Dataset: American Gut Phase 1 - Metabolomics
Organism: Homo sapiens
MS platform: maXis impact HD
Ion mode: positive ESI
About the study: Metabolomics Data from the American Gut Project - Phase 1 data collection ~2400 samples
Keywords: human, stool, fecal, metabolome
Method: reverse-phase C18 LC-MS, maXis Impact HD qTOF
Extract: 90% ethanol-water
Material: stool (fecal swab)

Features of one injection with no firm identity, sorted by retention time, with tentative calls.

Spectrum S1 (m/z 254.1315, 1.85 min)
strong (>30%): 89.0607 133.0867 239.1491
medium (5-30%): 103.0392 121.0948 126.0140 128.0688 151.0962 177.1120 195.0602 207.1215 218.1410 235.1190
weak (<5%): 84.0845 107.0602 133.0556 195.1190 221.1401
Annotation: Not annotated.

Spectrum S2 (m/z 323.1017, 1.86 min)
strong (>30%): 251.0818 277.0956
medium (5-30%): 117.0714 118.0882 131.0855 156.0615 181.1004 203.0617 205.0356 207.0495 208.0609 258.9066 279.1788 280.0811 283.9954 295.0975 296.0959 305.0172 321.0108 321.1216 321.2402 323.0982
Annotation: Ion formula probably C18H15N2O4+. A better scan would help confirm this. (p = 0.76).
Peaks: 131.0855 = C10H11+ | 181.1004 = C14H13+ | 208.0609 = C10H10NO4+ | 251.0818 = C15H11N2O2+ loss of C3H4O2 | 277.0956 = C17H13N2O2+ loss of CH2O2

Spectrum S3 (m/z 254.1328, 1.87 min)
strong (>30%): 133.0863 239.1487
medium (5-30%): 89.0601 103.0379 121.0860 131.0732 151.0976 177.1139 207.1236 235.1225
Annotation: By mass alone: 121.0860 C5H13O3+.

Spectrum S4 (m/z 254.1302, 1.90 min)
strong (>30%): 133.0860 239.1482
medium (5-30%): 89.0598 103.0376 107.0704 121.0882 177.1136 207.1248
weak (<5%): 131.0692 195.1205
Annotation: Unknown.

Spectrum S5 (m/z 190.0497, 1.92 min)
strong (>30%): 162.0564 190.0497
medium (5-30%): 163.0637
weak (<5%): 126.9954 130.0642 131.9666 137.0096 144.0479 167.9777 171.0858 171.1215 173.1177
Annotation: Composition C10H8NO3+; not identified further. A better scan would help confirm this.

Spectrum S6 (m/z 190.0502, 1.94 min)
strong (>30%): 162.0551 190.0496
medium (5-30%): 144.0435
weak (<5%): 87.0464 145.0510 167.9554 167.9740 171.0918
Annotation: C10H8NO3+; most likely C10H7NO3 as [M+H]+. No structure assigned. A better scan would help confirm this. (p = 0.93).
Possible structures for C10H7NO3 [M+H]+ (probability): Kynurenic acid, O=C(O)c1cc(=O)c2ccccc2[nH]1 0.45 | 8-hydroxy-2-quinolinecarboxylic acid, O=C(O)c1ccc2cccc(O)c2n1 0.06 | something else 0.49
Peaks: 144.0435 = C9H6NO+ loss of CH2O2 | 162.0551 = C9H8NO2+ loss of CO | 190.0496 = C10H8NO3+ precursor

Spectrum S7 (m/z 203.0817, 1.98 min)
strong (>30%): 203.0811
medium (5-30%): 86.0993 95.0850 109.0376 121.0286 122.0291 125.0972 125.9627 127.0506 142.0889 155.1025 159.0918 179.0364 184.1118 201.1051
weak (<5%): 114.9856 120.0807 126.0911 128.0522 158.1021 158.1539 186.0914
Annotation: Ion formula probably C11H11N2O2+.

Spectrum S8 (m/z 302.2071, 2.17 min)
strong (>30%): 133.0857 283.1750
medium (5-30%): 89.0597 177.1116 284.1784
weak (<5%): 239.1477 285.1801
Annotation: Reads as magnesium adduct ion (MgC16H31O2Na+). (p = 0.53)
